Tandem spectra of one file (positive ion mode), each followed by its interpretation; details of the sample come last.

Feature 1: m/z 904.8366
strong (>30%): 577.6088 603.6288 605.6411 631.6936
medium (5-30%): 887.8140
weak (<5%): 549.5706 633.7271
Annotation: Ion formula probably C57H110NO6+. RT = 28.6 min

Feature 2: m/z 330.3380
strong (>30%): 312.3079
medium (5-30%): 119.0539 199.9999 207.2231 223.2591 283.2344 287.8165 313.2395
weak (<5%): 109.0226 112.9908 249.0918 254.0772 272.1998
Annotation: Ion formula probably C20H44NO2+. Much of the strong signal is not assigned to this ion. RT = 28.6 min

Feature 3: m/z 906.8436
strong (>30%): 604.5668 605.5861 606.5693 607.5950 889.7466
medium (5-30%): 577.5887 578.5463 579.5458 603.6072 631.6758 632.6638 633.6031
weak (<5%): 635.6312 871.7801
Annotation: Ion formula C57H110NO6+; adduct and structure open. What was isolated is the M+2 isotope of that ion. RT = 28.7 min

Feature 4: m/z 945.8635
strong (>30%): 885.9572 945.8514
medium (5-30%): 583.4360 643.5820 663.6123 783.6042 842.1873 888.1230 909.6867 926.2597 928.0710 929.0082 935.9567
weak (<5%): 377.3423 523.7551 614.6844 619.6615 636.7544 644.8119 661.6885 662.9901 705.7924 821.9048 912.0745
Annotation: Ion formula probably C59H113N2O6+. Another ion of the same compound would help confirm this. RT = 28.7 min

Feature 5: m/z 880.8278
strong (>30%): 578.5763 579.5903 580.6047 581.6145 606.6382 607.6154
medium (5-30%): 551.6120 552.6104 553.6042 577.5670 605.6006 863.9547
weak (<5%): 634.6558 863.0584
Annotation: Ion formula probably C55H108NO6+. What was isolated is the M+2 isotope of that ion. RT = 28.7 min

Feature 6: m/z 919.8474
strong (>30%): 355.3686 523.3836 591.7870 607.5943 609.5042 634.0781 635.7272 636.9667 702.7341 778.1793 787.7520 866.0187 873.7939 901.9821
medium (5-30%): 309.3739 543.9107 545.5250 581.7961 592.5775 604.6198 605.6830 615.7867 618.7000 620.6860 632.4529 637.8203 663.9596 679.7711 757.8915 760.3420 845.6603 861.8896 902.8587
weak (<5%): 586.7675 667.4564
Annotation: Ion formula probably C57H111N2O6+. Another ion of the same compound would help confirm this. RT = 28.7 min

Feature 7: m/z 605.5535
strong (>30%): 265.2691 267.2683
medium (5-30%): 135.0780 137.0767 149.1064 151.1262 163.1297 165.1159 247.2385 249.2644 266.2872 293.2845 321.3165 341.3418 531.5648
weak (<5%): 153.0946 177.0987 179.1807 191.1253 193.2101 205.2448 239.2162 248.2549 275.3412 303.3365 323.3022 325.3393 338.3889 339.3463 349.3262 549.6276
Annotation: Ion formula probably C39H73O4+. Much of the strong signal is not assigned to this ion. RT = 28.7 min

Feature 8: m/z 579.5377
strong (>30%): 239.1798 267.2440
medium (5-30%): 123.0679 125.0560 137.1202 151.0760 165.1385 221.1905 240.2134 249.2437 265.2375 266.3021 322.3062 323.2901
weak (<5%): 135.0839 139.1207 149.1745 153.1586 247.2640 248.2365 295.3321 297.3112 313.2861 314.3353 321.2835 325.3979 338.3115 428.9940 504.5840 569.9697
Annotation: Ion formula C37H71O4+; adduct and structure open. A better scan would help confirm this. RT = 28.8 min

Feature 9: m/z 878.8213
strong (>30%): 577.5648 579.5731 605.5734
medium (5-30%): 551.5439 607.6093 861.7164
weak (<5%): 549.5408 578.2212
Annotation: Ion formula probably C55H108NO6+. A better scan would help confirm this. RT = 28.8 min

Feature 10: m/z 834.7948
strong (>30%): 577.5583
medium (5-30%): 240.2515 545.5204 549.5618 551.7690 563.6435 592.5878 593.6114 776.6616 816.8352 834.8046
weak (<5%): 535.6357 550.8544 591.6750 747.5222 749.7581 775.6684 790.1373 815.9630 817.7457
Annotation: Ion formula probably C53H104NO5+. RT = 28.8 min.
Peak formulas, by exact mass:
- m/z 549.5618 C37H73O2+
- m/z 577.5583 C38H73O3+
- m/z 834.8046 precursor

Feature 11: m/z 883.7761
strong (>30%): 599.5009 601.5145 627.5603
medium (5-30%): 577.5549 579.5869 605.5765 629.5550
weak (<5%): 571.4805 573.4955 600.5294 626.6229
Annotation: Ion formula C55H104NaO6+; adduct and structure open. Another ion of the same compound would help confirm this. RT = 28.9 min

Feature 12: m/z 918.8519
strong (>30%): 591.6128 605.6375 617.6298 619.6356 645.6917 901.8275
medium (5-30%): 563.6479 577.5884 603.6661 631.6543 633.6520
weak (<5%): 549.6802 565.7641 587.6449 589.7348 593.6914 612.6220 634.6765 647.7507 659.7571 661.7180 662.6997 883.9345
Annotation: Ion formula probably C58H112NO6+. RT = 28.9 min

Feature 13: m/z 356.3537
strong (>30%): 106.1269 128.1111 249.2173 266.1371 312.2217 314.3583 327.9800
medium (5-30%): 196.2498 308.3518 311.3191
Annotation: Ion C22H46NO2+, likely [M+H]+ of C22H45NO2; structure open. Much of the strong signal is not assigned to this ion. RT = 28.9 min

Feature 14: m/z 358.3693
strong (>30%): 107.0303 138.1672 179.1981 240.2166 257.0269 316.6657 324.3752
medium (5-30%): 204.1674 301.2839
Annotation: Ion formula probably C22H48NO2+. Much of the strong signal is not assigned to this ion. RT = 28.9 min

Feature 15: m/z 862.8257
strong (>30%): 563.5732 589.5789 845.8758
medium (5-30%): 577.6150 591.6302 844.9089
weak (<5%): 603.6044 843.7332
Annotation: Ion formula probably C55H108NO5+. A better scan would help confirm this. RT = 28.9 min

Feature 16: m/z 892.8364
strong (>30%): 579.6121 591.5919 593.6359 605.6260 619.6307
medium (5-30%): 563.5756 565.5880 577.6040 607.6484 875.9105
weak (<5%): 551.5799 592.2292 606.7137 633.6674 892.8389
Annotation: Ion formula probably C56H110NO6+. A better scan would help confirm this. RT = 28.9 min

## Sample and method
Organism: Homo sapiens
MS platform: LTQ Orbitrap Velos
Run details: treatment: viral protein NSP7 plasmid; strain: HEK293T; time: 48 h; material: cells
Data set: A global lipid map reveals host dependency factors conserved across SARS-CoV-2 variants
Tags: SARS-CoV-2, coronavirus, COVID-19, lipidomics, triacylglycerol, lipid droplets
